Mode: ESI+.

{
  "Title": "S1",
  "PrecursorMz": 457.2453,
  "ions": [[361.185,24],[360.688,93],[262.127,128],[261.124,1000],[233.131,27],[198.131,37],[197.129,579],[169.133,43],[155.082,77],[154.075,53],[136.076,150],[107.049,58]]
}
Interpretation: Tentatively Mabetailiamide, CC(C)C1NC(=O)C2CCCN2C(=O)C(Cc2ccc(O)cc2)NC(=O)C2CCCN2C1=O or a related isomer (C24H32N4O5, [M+H]+). Class: Carboxylic acids and derivatives. (p = 0.59). Retention time: 1.6 min.
Structure candidates for C24H32N4O5 [M+H]+, most likely first: Mabetailiamide, CC(C)C1NC(=O)C2CCCN2C(=O)C(Cc2ccc(O)cc2)NC(=O)C2CCCN2C1=O (0.59); not listed (0.41)
Fragment ions: 107.049 C7H7O+; 136.076 C8H10NO+; 155.082 C7H11N2O2+; 169.133 C9H17N2O+; 197.129 C10H17N2O2+; 261.124 C14H17N2O3+

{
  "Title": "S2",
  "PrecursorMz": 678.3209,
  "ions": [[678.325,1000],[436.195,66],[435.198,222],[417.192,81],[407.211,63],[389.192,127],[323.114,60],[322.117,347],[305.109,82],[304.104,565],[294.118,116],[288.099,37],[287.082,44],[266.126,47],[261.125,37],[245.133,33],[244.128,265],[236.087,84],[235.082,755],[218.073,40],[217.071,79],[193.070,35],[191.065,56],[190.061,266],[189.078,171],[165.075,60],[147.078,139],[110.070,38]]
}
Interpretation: Best ion formula, uncertain: C29H44N9O10+. (p = 0.84). Retention time: 1.6 min.
Fragment ions: 110.070 C5H8N3+; 189.078 C9H9N4O+; 190.061 C9H8N3O2+; 678.325 C29H44N9O10+ precursor

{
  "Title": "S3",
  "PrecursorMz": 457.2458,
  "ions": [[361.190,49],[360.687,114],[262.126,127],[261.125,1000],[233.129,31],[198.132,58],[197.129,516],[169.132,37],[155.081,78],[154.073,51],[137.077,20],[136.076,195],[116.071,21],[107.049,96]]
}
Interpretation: Tentatively Mabetailiamide, CC(C)C1NC(=O)C2CCCN2C(=O)C(Cc2ccc(O)cc2)NC(=O)C2CCCN2C1=O or a related isomer (C24H32N4O5, [M+H]+). (p = 0.59). Retention time: 1.6 min.
Structure candidates for C24H32N4O5 [M+H]+, most likely first: Mabetailiamide, CC(C)C1NC(=O)C2CCCN2C(=O)C(Cc2ccc(O)cc2)NC(=O)C2CCCN2C1=O (0.59); not listed (0.41)
Fragment ions: 107.049 C7H7O+; 136.076 C8H10NO+; 155.081 C7H11N2O2+; 197.129 C10H17N2O2+

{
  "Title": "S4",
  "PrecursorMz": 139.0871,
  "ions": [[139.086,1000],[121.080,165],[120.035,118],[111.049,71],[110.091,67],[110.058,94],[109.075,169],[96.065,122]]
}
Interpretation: Best ion formula, uncertain: C7H11N2O+. Retention time: 1.7 min.

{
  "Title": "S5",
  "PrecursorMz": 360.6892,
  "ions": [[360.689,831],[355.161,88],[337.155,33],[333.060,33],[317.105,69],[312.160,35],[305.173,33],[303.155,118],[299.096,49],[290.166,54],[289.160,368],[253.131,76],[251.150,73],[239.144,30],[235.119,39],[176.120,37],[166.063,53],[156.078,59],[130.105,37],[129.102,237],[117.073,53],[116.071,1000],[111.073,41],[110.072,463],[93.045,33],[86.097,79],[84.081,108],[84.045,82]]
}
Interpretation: Fragments with one fitting formula: 116.071 C5H10NO2+, 86.097 C5H12N+, 84.081 C5H10N+, 84.045 C4H6NO+. Retention time: 1.7 min.

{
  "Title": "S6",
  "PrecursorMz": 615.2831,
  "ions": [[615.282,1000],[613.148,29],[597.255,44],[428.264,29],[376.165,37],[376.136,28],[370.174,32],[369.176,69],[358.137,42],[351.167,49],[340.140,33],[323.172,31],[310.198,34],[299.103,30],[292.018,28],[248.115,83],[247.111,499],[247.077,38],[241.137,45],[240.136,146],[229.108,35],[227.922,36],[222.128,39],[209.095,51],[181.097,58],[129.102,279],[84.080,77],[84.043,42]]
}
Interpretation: Ion C26H43N6O9S+, likely [M+H]+ of C26H42N6O9S; structure open. This scan alone may not settle the call. (p = 0.74). Retention time: 1.7 min.
Fragment ions: 84.043 C4H6NO+; 84.080 C5H10N+; 129.102 C6H13N2O+; 181.097 C9H13N2O2+; 615.282 C26H43N6O9S+ precursor

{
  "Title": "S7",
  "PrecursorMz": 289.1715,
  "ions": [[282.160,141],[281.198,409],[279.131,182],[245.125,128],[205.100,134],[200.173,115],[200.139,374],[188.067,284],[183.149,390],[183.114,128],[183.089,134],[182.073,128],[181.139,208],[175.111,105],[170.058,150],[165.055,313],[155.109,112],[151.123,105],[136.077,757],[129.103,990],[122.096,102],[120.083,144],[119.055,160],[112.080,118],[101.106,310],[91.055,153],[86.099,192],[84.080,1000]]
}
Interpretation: Fragments with one fitting formula: 151.123 C9H15N2+, 101.106 C5H13N2+, 91.055 C7H7+, 84.080 C5H10N+. Retention time: 1.7 min.

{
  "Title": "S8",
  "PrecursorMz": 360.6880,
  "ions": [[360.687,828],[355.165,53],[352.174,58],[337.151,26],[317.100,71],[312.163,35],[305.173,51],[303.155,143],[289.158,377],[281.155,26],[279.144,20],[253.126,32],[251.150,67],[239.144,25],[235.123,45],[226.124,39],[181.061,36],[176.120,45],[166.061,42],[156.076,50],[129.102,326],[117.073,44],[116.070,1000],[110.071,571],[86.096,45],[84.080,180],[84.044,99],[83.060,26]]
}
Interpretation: Fragments with one fitting formula: 116.070 C5H10NO2+, 84.080 C5H10N+. Retention time: 1.7 min.

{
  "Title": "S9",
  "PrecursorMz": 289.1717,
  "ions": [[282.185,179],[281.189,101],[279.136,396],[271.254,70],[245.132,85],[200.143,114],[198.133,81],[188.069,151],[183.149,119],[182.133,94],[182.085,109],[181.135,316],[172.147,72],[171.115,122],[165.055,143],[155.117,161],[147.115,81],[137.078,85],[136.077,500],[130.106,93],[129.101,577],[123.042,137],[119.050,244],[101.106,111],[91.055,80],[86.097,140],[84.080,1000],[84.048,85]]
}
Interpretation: Fragments with one fitting formula: 101.106 C5H13N2+, 91.055 C7H7+, 86.097 C5H12N+, 84.080 C5H10N+. Retention time: 1.7 min.

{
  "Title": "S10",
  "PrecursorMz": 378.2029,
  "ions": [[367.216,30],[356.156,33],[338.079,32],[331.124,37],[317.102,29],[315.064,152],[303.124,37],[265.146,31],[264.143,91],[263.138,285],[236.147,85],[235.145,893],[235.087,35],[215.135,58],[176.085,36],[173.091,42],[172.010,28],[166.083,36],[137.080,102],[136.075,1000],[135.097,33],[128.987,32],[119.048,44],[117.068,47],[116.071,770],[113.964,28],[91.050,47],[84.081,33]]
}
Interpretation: [M+H]+ of C19H27N3O5; probably Tyr-Val-Pro, CC(C)C(NC(=O)C(N)Cc1ccc(O)cc1)C(=O)N1CCCC1C(=O)O or a near isomer. (p = 0.76). Retention time: 1.7 min.
Structure candidates for C19H27N3O5 [M+H]+, most likely first: Tyr-Val-Pro, CC(C)C(NC(=O)C(N)Cc1ccc(O)cc1)C(=O)N1CCCC1C(=O)O (0.76); not listed (0.24)
Fragment ions: 91.050 C2H7N2O2+; 116.071 C5H10NO2+; 117.068 C9H9+; 119.048 C8H7O+; 136.075 C8H10NO+; 173.091 C7H13N2O3+; 263.138 C14H19N2O3+

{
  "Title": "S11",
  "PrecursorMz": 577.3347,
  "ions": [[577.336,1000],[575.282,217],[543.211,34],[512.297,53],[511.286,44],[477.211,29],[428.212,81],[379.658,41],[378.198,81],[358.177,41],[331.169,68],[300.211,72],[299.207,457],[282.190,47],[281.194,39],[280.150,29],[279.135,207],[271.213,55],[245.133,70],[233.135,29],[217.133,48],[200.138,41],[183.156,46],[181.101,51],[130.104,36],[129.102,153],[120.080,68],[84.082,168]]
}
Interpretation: Ion C28H45N6O7+, likely [M+H]+ of C28H44N6O7; structure open. (p = 0.75). Retention time: 1.7 min.
Fragment ions: 84.082 C5H10N+; 120.080 C8H10N+; 129.102 C6H13N2O+; 181.101 C14H13+; 200.138 C9H18N3O2+; 217.133 C13H17N2O+; 233.135 C7H17N6O3+; 271.213 C13H27N4O2+; 280.150 C10H22N3O6+; 299.207 C14H27N4O3+; 331.169 C12H23N6O5+; 358.177 C19H24N3O4+; 428.212 C18H30N5O7+; 477.211 C21H29N6O7+; 577.336 C28H45N6O7+ precursor

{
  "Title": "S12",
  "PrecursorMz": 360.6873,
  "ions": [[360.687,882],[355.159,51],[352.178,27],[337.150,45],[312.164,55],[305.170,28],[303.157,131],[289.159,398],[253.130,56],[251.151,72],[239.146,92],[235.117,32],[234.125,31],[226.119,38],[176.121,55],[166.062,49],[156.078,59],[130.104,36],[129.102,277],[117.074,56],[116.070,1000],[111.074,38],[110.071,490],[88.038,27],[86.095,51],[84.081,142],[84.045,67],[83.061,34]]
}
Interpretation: Fragments with one fitting formula: 116.070 C5H10NO2+, 86.095 C5H12N+, 84.081 C5H10N+, 84.045 C4H6NO+. Retention time: 1.7 min.

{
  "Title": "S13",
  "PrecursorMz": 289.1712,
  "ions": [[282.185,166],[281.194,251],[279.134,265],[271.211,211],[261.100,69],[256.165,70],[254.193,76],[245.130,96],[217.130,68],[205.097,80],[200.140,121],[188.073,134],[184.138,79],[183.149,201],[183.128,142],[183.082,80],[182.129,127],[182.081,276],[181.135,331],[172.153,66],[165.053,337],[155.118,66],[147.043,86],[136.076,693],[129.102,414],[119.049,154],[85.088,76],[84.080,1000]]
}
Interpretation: Fragments with one fitting formula: 84.080 C5H10N+. Retention time: 1.7 min.

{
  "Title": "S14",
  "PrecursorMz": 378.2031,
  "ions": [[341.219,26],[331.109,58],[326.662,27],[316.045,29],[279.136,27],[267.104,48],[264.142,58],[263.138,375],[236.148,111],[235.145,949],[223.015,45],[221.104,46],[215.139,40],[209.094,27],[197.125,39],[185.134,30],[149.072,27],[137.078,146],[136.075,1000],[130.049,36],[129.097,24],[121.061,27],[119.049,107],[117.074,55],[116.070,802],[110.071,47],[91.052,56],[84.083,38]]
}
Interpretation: Tentatively Tyr-Val-Pro, CC(C)C(NC(=O)C(N)Cc1ccc(O)cc1)C(=O)N1CCCC1C(=O)O or a related isomer (C19H27N3O5, [M+H]+). (p = 0.52). Retention time: 1.7 min.
Structure candidates for C19H27N3O5 [M+H]+, most likely first: Val-Tyr-Pro, CC(C)C(N)C(=O)NC(Cc1ccc(O)cc1)C(=O)N1CCCC1C(=O)O (0.27); Tyr-Val-Pro, CC(C)C(NC(=O)C(N)Cc1ccc(O)cc1)C(=O)N1CCCC1C(=O)O (0.20); not listed (0.53)
Fragment ions: 110.071 C5H8N3+; 116.070 C5H10NO2+; 119.049 C8H7O+; 136.075 C8H10NO+; 215.139 C10H19N2O3+; 235.145 C13H19N2O2+; 263.138 C14H19N2O3+

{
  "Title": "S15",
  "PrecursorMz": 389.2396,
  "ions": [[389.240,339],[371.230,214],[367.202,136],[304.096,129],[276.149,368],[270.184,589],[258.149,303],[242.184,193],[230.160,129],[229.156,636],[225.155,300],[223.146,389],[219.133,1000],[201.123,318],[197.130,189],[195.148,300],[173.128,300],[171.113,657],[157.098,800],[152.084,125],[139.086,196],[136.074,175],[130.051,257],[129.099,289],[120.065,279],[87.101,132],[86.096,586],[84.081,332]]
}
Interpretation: Best ion formula, uncertain: C17H33N4O6+. (p = 0.59). Retention time: 1.7 min.
Structure candidates for C17H32N4O6 [M+H]+, most likely first: CC(N)C(=O)NC(C(=O)NC(C(=O)NC(C(=O)O)C(C)O)C(C)C)C(C)C (0.07); CCCC(NC(=O)CNC(=O)C(N)CC(C)C)C(=O)NC(C(=O)O)C(C)O (in silico) (0.03); not listed (0.90)
Fragment ions: 84.081 C5H10N+; 86.096 C5H12N+; 120.065 C4H10NO3+; 139.086 C7H11N2O+; 157.098 C7H13N2O2+; 171.113 C8H15N2O2+; 173.128 C8H17N2O2+; 195.148 C11H19N2O+; 197.130 C10H17N2O2+; 201.123 C9H17N2O3+; 219.133 C9H19N2O4+; 223.146 C12H19N2O2+; 225.155 C7H21N4O4+; 242.184 C12H24N3O2+; 258.149 C16H20NO2+; 371.230 C17H31N4O5+ (loss of H2O); 389.240 C17H33N4O6+ precursor

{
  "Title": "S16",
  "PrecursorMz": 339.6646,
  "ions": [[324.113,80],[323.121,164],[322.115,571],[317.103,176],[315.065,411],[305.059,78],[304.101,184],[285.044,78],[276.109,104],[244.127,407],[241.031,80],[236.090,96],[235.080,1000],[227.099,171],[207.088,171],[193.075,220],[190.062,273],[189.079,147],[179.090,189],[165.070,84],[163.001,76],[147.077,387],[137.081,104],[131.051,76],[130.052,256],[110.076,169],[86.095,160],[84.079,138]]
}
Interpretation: Fragments with one fitting formula: 86.095 C5H12N+. Retention time: 1.8 min.

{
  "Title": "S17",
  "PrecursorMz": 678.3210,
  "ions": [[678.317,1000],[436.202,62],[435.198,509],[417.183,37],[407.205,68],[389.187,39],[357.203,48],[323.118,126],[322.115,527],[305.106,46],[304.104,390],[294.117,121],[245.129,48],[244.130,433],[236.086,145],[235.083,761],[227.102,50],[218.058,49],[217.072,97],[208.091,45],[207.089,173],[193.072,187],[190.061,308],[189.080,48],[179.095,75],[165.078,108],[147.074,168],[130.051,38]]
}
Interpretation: Best ion formula, uncertain: C29H44N9O10+. (p = 0.84). Retention time: 1.8 min.
Fragment ions: 130.051 C5H8NO3+; 190.061 C9H8N3O2+; 678.317 C29H44N9O10+ precursor

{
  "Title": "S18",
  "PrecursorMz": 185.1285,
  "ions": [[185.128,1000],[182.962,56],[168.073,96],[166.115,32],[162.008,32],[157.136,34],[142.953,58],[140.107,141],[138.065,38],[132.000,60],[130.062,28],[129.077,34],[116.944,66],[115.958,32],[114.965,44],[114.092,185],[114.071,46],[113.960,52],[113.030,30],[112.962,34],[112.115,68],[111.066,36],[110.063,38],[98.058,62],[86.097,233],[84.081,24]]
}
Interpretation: Ion C9H17N2O2+, likely [M+H]+ of C9H16N2O2; structure open. Retention time: 1.8 min.

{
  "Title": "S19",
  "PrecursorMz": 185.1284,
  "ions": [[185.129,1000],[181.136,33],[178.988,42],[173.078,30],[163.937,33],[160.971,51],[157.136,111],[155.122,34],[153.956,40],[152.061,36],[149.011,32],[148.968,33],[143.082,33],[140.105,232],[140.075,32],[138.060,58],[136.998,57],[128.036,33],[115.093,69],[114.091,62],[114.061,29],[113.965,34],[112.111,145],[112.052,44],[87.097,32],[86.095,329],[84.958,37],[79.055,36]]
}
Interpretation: Ion C9H17N2O2+, likely [M+H]+ of C9H16N2O2; structure open. Retention time: 1.8 min.

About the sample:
Species named by the depositors: Escherichia coli
Mass spectrometer: maXis 4G
Study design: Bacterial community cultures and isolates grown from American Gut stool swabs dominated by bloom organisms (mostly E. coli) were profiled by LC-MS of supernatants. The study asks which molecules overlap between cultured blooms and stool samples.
Material: culture supernatant
Medium: tryptic soy broth
Extract: solid-phase extraction, methanol eluate
Dataset: AMG Bloom Attack
